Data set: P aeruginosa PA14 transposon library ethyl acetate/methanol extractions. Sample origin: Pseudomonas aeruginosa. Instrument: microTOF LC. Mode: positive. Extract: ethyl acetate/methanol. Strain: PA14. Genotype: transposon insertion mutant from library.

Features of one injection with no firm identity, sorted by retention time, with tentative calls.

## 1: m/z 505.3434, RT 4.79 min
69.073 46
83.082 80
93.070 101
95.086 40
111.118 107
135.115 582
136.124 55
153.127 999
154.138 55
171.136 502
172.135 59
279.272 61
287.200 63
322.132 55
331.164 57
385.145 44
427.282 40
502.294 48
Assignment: Likely Rha-C10-C10, CCCCCCCC(CC(=O)O)OC(=O)CC(CCCCCCC)OC1OC(C)C(O)C(O)C1O or a close isomer (C26H48O9, [M+H]+). (p = 0.77).
Fragment ions: 153.127: C10H17O+; 135.115: C10H15+; 111.118: C8H15+; 95.086: C7H11+; 93.070: C7H9+
Candidates for C26H48O9 [M+H]+, with the chance of each: Rha-C10-C10, CCCCCCCC(CC(=O)O)OC(=O)CC(CCCCCCC)OC1OC(C)C(O)C(O)C1O: 0.77; something else: 0.23

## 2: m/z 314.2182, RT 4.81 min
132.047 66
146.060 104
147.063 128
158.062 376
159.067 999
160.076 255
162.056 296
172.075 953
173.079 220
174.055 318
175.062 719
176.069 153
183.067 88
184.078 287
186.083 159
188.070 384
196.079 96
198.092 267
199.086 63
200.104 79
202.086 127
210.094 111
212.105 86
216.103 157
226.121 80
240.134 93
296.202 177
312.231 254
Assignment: Likely calcium adduct ion: CaC17H33NNa+. (p = 0.66)

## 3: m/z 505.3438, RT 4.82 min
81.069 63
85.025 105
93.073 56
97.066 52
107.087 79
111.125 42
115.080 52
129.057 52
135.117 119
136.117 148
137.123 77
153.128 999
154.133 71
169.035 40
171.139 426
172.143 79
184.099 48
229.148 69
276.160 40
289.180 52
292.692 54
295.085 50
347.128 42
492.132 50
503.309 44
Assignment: Likely Rha-C10-C10, CCCCCCCC(CC(=O)O)OC(=O)CC(CCCCCCC)OC1OC(C)C(O)C(O)C1O or a close isomer (C26H48O9, [M+H]+). (p = 0.76).
Fragment ions: 171.139: C10H19O2+; 153.128: C10H17O+; 135.117: C10H15+; 107.087: C8H11+; 97.066: C6H9O+; 81.069: C6H9+
Candidates for C26H48O9 [M+H]+, with the chance of each: Rha-C10-C10, CCCCCCCC(CC(=O)O)OC(=O)CC(CCCCCCC)OC1OC(C)C(O)C(O)C1O: 0.76; something else: 0.24

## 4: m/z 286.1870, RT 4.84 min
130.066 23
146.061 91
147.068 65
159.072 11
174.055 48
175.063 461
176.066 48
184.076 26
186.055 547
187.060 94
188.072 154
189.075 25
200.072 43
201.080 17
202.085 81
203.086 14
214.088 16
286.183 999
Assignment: Likely calcium adduct ion: CaC15H29NNa+. (p = 0.79)

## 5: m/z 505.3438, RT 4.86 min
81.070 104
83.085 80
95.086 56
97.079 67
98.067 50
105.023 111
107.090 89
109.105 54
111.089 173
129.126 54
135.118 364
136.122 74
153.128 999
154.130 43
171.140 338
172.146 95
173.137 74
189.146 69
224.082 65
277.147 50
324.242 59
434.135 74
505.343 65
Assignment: Likely Rha-C10-C10, CCCCCCCC(CC(=O)O)OC(=O)CC(CCCCCCC)OC1OC(C)C(O)C(O)C1O or a close isomer (C26H48O9, [M+H]+). (p = 0.77).
Fragment ions: 505.343: C26H49O9+ (precursor); 277.147: C16H21O4+; 153.128: C10H17O+; 135.118: C10H15+; 129.126: C8H17O+; 95.086: C7H11+; 83.085: C6H11+; 81.070: C6H9+
Candidates for C26H48O9 [M+H]+, with the chance of each: Rha-C10-C10, CCCCCCCC(CC(=O)O)OC(=O)CC(CCCCCCC)OC1OC(C)C(O)C(O)C1O: 0.77; something else: 0.23

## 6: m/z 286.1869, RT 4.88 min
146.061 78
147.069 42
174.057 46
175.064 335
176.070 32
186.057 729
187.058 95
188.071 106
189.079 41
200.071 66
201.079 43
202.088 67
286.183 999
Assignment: Likely calcium adduct ion: CaC15H29NNa+. (p = 0.79)

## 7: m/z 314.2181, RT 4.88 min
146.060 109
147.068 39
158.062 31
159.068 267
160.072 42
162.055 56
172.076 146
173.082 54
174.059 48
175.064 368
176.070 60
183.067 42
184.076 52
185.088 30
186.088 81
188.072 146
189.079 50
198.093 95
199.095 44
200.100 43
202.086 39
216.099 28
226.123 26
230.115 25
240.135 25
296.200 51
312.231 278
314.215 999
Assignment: Likely magnesium adduct ion: MgC16H31N2ONa+. (p = 0.61)

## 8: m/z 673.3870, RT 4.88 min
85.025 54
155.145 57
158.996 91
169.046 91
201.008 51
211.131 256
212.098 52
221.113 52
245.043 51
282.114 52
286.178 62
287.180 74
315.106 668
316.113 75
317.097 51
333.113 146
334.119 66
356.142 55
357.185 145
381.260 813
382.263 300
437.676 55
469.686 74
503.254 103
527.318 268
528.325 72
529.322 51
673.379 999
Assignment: [M+Na]+ of C32H58O13; a weak lead is Rha-Rha-C10-C10, CCCCCCCC(CC(=O)O)OC(=O)CC(CCCCCCC)OC1OC(C)C(O)C(O)C1OC1OC(C)C(O)C(O)C1O or something close to it. Likely class: Fatty Acyls. (p = 0.63).
Fragment ions: 673.379: C32H58NaO13+ (precursor); 527.318: C26H48NaO9+; 503.254: C24H39O11+; 221.113: C11H18NaO3+; 169.046: C6H10NaO4+; 85.025: C2H6NaO2+
Candidates for C32H58O13 [M+Na]+, with the chance of each: Rha-Rha-C10-C10, CCCCCCCC(CC(=O)O)OC(=O)CC(CCCCCCC)OC1OC(C)C(O)C(O)C1OC1OC(C)C(O)C(O)C1O: 0.63; CCCCCCCC(CC(=O)O)OC(=O)CC(CCCCCCC)OC1OC(C)C(O)C(OC2OC(C)C(O)C(O)C2O)C1O: 0.06; CCCCCCCC(CC(=O)O)OC(=O)CC(CCCCCCC)OC1(OC2OC(C)C(O)C(O)C2O)COC(C)C(O)C1O: 0.05; CCCCCC(C)C(CC(=O)O)OC(=O)CC(OC1OC(C)C(O)C(O)C1OC1OC(C)C(O)C(O)C1O)C(C)CCCCC: 0.04; something else: 0.22

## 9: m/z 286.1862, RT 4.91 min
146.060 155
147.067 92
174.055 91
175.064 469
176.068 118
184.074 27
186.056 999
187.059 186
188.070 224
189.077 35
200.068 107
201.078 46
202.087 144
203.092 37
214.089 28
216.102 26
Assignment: Likely calcium adduct ion: CaC15H29NNa+. (p = 0.79)

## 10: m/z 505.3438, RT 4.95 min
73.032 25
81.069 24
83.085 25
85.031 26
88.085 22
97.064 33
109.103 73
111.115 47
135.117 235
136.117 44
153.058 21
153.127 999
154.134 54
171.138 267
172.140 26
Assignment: Likely Rha-C10-C10, CCCCCCCC(CC(=O)O)OC(=O)CC(CCCCCCC)OC1OC(C)C(O)C(O)C1O or a close isomer (C26H48O9, [M+H]+). (p = 0.79).
Fragment ions: 171.138: C10H19O2+; 153.127: C10H17O+; 135.117: C10H15+; 111.115: C8H15+
Candidates for C26H48O9 [M+H]+, with the chance of each: Rha-C10-C10, CCCCCCCC(CC(=O)O)OC(=O)CC(CCCCCCC)OC1OC(C)C(O)C(O)C1O: 0.79; something else: 0.21

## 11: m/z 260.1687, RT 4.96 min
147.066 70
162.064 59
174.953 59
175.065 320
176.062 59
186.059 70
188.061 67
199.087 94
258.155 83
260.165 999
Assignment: Likely calcium adduct ion: CaC15H26N+. This scan alone may not settle the call. (p = 0.64)

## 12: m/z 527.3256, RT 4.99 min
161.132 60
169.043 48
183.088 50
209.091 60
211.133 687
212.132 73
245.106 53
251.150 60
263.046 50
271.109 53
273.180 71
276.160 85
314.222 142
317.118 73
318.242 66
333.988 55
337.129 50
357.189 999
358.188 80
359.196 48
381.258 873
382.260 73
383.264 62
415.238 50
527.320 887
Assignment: Likely Rha-C10-C10, CCCCCCCC(CC(=O)O)OC(=O)CC(CCCCCCC)OC1OC(C)C(O)C(O)C1O or a close isomer (C26H48O9, [M+Na]+). (p = 0.79).
Fragment ions: 527.320: C26H48NaO9+ (precursor); 381.258: C20H38NaO5+; 317.118: C12H22NaO8+; 273.180: C16H26NaO2+; 251.150: C11H23O6+; 183.088: C6H15O6+
Candidates for C26H48O9 [M+Na]+, with the chance of each: Rha-C10-C10, CCCCCCCC(CC(=O)O)OC(=O)CC(CCCCCCC)OC1OC(C)C(O)C(O)C1O: 0.79; something else: 0.21

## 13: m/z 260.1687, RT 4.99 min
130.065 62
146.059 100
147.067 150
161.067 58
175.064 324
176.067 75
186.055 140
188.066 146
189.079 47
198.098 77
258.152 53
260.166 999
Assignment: Ion C16H22NO2+, likely [M+H]+ of C16H21NO2; structure open. (p = 0.75).
Fragment ions: 260.166: C16H22NO2+ (precursor); 146.059: C9H8NO+; 130.065: C9H8N+
Candidates for C16H21NO2 [M+H]+, with the chance of each: 2-heptyl-3-hydroxy-4(1H)-Quinolone, CCCCCCCc1nc2ccccc2c(O)c1O: 0.24; something else: 0.76

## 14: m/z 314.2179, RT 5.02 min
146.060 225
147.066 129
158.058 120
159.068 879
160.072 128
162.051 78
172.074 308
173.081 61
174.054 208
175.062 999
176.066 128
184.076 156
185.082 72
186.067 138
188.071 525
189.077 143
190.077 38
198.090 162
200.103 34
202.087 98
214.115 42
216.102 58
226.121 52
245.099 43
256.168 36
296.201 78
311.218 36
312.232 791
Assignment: Likely magnesium adduct ion: MgC16H31N2ONa+. (p = 0.61)

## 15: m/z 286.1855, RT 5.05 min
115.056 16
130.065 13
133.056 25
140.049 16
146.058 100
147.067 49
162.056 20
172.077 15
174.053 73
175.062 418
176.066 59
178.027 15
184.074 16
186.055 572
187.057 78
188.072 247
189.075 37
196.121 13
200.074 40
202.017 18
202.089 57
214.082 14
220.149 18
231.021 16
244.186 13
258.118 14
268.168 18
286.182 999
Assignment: Likely calcium adduct ion: CaC15H29NNa+. (p = 0.79)

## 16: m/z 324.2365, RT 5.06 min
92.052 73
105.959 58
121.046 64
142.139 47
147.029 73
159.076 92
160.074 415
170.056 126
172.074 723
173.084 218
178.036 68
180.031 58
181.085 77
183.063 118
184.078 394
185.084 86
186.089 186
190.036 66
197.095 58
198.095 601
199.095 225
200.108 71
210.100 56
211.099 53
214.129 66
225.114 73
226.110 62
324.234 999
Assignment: Ion formula probably C22H30NO+. This scan alone may not settle the call.

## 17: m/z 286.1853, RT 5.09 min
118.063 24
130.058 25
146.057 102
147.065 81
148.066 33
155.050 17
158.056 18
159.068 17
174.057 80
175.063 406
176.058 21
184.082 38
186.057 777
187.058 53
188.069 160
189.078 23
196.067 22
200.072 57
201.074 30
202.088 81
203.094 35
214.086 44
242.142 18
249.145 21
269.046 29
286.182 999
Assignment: Likely calcium adduct ion: CaC17H28N+. (p = 0.81)

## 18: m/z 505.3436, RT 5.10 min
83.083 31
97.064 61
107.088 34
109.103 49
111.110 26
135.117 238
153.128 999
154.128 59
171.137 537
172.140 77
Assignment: Likely Rha-C10-C10, CCCCCCCC(CC(=O)O)OC(=O)CC(CCCCCCC)OC1OC(C)C(O)C(O)C1O or a close isomer (C26H48O9, [M+H]+). (p = 0.78).
Fragment ions: 171.137: C10H19O2+; 153.128: C10H17O+; 135.117: C10H15+; 109.103: C8H13+; 97.064: C6H9O+
Candidates for C26H48O9 [M+H]+, with the chance of each: Rha-C10-C10, CCCCCCCC(CC(=O)O)OC(=O)CC(CCCCCCC)OC1OC(C)C(O)C(O)C1O: 0.78; something else: 0.22

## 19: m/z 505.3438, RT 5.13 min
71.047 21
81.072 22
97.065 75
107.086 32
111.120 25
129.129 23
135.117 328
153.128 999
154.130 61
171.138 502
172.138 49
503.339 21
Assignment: Likely Rha-C10-C10, CCCCCCCC(CC(=O)O)OC(=O)CC(CCCCCCC)OC1OC(C)C(O)C(O)C1O or a close isomer (C26H48O9, [M+H]+). Likely class: Fatty Acyls. (p = 0.80).
Fragment ions: 171.138: C10H19O2+; 153.128: C10H17O+; 135.117: C10H15+; 97.065: C6H9O+
Candidates for C26H48O9 [M+H]+, with the chance of each: Rha-C10-C10, CCCCCCCC(CC(=O)O)OC(=O)CC(CCCCCCC)OC1OC(C)C(O)C(O)C1O: 0.80; something else: 0.20
